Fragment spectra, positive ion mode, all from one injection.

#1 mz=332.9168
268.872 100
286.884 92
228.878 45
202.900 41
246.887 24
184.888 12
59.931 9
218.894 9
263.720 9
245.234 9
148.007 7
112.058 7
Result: Reads as inorganic or metal-containing ion. RT 11.9 min.

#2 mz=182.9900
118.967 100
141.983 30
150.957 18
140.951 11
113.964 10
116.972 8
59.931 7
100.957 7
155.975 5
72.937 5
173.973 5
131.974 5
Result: Reads as inorganic or metal-containing ion. RT 11.9 min.

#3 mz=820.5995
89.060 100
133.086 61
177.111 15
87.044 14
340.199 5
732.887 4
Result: [M+NH4]+ of C40H82O15; a weak lead is CCCCCCCCCCCCOCCOCCOCCOCCOCCOCCOCCOCCOCCOCCOCCOCCOCCOCCO or something close to it. RT 6.8 min.
Structure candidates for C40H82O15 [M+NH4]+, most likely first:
CCCCCCCCCCCCOCCOCCOCCOCCOCCOCCOCCOCCOCCOCCOCCOCCOCCOCCO 0.54
not listed 0.46
Annotated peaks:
177.111 C8H17O4+
133.086 C6H13O3+
89.060 C4H9O2+
87.044 C4H7O2+

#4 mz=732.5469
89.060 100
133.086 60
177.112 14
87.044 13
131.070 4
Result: [M+NH4]+ of C36H74O13; a weak lead is CCCCCCCCCCCCOCCOCCOCCOCCOCCOCCOCCOCCOCCOCCOCCOCCO or something close to it. Likely class: Organooxygen compounds. RT 6.8 min.
Structure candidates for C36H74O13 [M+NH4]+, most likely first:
CCCCCCCCCCCCOCCOCCOCCOCCOCCOCCOCCOCCOCCOCCOCCOCCO 0.53
not listed 0.47
Annotated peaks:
177.112 C8H17O4+
133.086 C6H13O3+
131.070 C6H11O3+
89.060 C4H9O2+
87.044 C4H7O2+

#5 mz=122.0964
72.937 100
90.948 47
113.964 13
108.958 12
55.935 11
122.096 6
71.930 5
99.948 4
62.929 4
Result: Tentative composition C8H12N+. Some main peaks are unassigned, so the spectrum may be mixed. RT 12.1 min.

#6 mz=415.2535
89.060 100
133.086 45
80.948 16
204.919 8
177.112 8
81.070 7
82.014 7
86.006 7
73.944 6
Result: [M+H]+ of C18H38O10, probably Nonaethylene glycol, OCCOCCOCCOCCOCCOCCOCCOCCOCCO. RT 6.9 min.
Structure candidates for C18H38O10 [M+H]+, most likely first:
Nonaethylene glycol, OCCOCCOCCOCCOCCOCCOCCOCCOCCO 0.89
not listed 0.11
Annotated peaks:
177.112 C8H17O4+ (*CCOCCOCCOCCO)
133.086 C6H13O3+ (*CCOCCOCCO)
89.060 C4H9O2+ (*CCOCCO)
81.070 C6H9+

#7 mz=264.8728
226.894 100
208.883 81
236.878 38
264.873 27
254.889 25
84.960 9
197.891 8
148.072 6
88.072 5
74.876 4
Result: Reads as inorganic or metal-containing ion. RT 12.0 min.

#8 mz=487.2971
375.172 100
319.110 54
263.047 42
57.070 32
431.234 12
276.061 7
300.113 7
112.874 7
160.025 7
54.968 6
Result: Tentatively CC(C)(C)c1cc2c(c(C(C)(C)C)c1)OP(=O)(O)Oc1c(cc(C(C)(C)C)cc1C(C)(C)C)C2 (C29H43O4P, [M+H]+). RT 8.3 min.
Structure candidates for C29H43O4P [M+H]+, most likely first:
CC(C)(C)c1cc2c(c(C(C)(C)C)c1)OP(=O)(O)Oc1c(cc(C(C)(C)C)cc1C(C)(C)C)C2 0.53
CC(C)(C)c1ccc2c(C(C)(C)C)c1Cc1c(C(C)(C)C)ccc(c1C(C)(C)C)OP(=O)(O)O2 0.04
COP1(=O)Oc2c(cc(C(C)(C)C)cc2C(C)(C)C)-c2cc(C(C)(C)C)cc(C(C)(C)C)c2O1 0.04
CC(C)(C)c1cc2c(c(C(C)(C)C)c1)Cc1c(cc(C(C)(C)C)cc1C(C)(C)C)OP(=O)(O)O2 0.04
not listed 0.35
Annotated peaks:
431.234 C25H36O4P+ (loss of C4H8)
375.172 C21H28O4P+
319.110 C17H20O4P+
263.047 C13H12O4P+
57.070 C4H9+

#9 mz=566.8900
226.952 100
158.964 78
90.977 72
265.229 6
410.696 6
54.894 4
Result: Reads as inorganic or metal-containing ion. RT 11.8 min.

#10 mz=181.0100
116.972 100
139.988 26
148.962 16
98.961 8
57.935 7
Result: Reads as inorganic or metal-containing ion. RT 7.5 min.

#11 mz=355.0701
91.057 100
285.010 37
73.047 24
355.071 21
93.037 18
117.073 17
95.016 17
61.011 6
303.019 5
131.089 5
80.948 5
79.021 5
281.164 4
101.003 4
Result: Reads as siloxane background ion. A better scan would help confirm this. RT 8.3 min.

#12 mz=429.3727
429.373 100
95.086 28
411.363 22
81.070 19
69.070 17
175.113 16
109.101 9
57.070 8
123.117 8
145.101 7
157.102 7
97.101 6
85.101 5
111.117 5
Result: [M+H]+ of C29H48O2; a weak lead is CCC(CCC(C)C1CCC2C3C(=O)C=C4CC(O)CCC4(C)C3CCC12C)C(C)C or something close to it. Likely class: Steroids and steroid derivatives. RT 12.4 min.
Structure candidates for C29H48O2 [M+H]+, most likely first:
CCC(CCC(C)C1CCC2C3C(=O)C=C4CC(O)CCC4(C)C3CCC12C)C(C)C 0.27
Stigmastane-3,6-dione, CCC(CCC(C)C1CCC2C3CC(=O)C4CC(=O)CCC4(C)C3CCC12C)C(C)C 0.08
CCC(CCC(C)C1CCC2C3C(C=O)=C4CC(O)CCC4(C)C3CCC12C)C(C)C 0.04
CCC(CCC(C)C1CCC2C3C(=O)C(=O)C4CCCCC4(C)C3CCC12C)C(C)C 0.03
not listed 0.58
Annotated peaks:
429.373 precursor
411.363 C29H47O+ (loss of H2O)
175.113 C12H15O+
157.102 C12H13+
145.101 C11H13+
123.117 C9H15+
111.117 C8H15+
109.101 C8H13+
97.101 C7H13+
95.086 C7H11+
85.101 C6H13+
81.070 C6H9+
69.070 C5H9+
57.070 C4H9+

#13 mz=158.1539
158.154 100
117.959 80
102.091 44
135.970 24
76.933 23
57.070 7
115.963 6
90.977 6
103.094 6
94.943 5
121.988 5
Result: C9H20NO+; most likely C9H19NO as [M+H]+. No structure assigned. RT 9.3 min.

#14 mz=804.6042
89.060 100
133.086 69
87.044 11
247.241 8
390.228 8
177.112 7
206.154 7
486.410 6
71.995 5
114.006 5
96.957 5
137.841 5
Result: C40H86NO14+; most likely C40H82O14 as [M+NH4]+. No structure assigned. A better scan would help confirm this. RT 7.5 min.
Structure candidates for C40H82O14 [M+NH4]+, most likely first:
CCCCCCCCCCCCCCOCCOCCOCCOCCOCCOCCOCCOCCOCCOCCOCCOCCOCCO 0.42
not listed 0.58
Annotated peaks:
390.228 C22H32NO5+
247.241 C18H31+
206.154 C13H20NO+
177.112 C8H17O4+
133.086 C6H13O3+
89.060 C4H9O2+
87.044 C4H7O2+

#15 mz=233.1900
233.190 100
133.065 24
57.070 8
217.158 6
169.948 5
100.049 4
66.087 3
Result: Tentative composition C16H25O+. RT 6.9 min.
Structure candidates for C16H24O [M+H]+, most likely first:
p-Octylacetophenone, CCCCCCCCc1ccc(C(C)=O)cc1 0.12
not listed 0.88
Annotated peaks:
233.190 precursor
217.158 C15H21O+ (loss of CH4)
133.065 C9H9O+
57.070 C4H9+

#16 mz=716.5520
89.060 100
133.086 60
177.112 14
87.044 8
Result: C36H78NO12+; most likely C36H74O12 as [M+NH4]+. No structure assigned. RT 7.6 min.
Structure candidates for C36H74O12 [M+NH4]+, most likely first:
CCCCCCCCCCCCCCOCCOCCOCCOCCOCCOCCOCCOCCOCCOCCOCCO 0.46
not listed 0.54
Annotated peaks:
177.112 C8H17O4+
133.086 C6H13O3+
89.060 C4H9O2+
87.044 C4H7O2+

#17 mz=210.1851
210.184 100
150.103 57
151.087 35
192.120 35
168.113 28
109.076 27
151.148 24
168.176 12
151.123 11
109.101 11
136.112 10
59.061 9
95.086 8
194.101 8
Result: Tentative composition C13H24NO+. A better scan would help confirm this. RT 11.8 min.

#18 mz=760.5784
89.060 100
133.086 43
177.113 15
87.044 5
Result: [M+NH4]+ of C38H78O13; a weak lead is CCCCCCCCCCCCCCOCCOCCOCCOCCOCCOCCOCCOCCOCCOCCOCCOCCO or something close to it. RT 7.6 min.
Structure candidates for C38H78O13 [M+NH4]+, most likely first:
CCCCCCCCCCCCCCOCCOCCOCCOCCOCCOCCOCCOCCOCCOCCOCCOCCO 0.63
not listed 0.37
Annotated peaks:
177.113 C8H17O4+
133.086 C6H13O3+
89.060 C4H9O2+
87.044 C4H7O2+

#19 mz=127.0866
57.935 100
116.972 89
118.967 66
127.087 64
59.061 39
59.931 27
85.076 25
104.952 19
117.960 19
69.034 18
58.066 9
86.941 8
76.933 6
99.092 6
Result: C6H11N2O+; most likely C6H10N2O as [M+H]+. No structure assigned. Some main peaks are unassigned, so the spectrum may be mixed. RT 8.8 min.

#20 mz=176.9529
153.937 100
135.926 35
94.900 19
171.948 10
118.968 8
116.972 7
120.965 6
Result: Reads as inorganic or metal-containing ion. RT 11.9 min.

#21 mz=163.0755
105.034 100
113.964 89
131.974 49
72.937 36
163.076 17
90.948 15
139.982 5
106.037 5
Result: The ion is C10H11O2+. Some main peaks are unassigned, so the spectrum may be mixed. RT 6.4 min.

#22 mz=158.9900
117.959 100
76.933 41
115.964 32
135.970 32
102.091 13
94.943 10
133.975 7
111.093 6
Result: Reads as inorganic or metal-containing ion. RT 9.8 min.

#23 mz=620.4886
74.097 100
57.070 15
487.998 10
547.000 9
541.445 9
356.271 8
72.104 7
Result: Ranked ion formulas (unconfirmed): C37H66NO6+ (69% of fragment height). RT 10.2 min.

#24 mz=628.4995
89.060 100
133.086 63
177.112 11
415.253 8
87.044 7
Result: [M+NH4]+ of C32H66O10; a weak lead is CCCCCCCCCCCCCCOCCOCCOCCOCCOCCOCCOCCOCCOCCO or something close to it. Likely class: Organooxygen compounds. RT 7.7 min.
Structure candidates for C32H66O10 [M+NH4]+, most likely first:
CCCCCCCCCCCCCCOCCOCCOCCOCCOCCOCCOCCOCCOCCO 0.66
not listed 0.34
Annotated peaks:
415.253 C18H39O10+
177.112 C8H17O4+
133.086 C6H13O3+
89.060 C4H9O2+
87.044 C4H7O2+

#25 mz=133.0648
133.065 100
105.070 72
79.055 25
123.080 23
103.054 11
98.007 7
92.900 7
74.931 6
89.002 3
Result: The ion is C9H9O+. A better scan would help confirm this. RT 6.3 min.
Structure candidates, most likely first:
indan-2-one, O=C1Cc2ccccc2C1 as [M+H]+ 0.04
Phenylacetylcarbinol, CC(=O)C(O)c1ccccc1 as [M+H-H2O]+ 0.04
1-[4-(hydroxymethyl)phenyl]ethanone, CC(=O)c1ccc(CO)cc1 as [M+H-H2O]+ 0.03
not listed 0.89
Annotated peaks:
133.065 precursor
105.070 C8H9+ (loss of CO)
103.054 C8H7+ (loss of CH2O)
79.055 C6H7+ (loss of C3H2O)

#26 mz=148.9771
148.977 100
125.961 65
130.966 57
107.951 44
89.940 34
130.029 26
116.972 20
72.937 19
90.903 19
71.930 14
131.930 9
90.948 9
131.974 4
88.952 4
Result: Reads as inorganic or metal-containing ion. RT 12.2 min.

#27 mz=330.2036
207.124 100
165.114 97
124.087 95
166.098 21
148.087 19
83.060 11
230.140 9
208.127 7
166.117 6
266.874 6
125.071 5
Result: Unassigned. RT 11.8 min.

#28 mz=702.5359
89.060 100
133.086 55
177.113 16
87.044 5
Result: Tentative composition C35H76NO12+. RT 7.2 min.
Structure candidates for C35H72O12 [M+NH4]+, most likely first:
CCCCCCCCCCCCCOCCOCCOCCOCCOCCOCCOCCOCCOCCOCCOCCO 0.41
not listed 0.59
Annotated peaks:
177.113 C8H17O4+
133.086 C6H13O3+
89.060 C4H9O2+
87.044 C4H7O2+

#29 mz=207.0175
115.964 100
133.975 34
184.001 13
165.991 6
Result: Reads as inorganic or metal-containing ion. RT 9.7 min.

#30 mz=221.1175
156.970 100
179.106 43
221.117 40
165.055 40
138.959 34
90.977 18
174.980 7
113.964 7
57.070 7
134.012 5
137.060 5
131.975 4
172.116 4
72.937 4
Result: C13H17O3+; most likely C13H16O3 as [M+H]+. No structure assigned. Some main peaks are unassigned, so the spectrum may be mixed. RT 6.4 min.

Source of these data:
Instrument: Q Exactive
Method: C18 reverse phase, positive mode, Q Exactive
Run type: blank
Title: ONR Primary - Stool
Tags: metabolomics, GNPS, Humans, Sleep
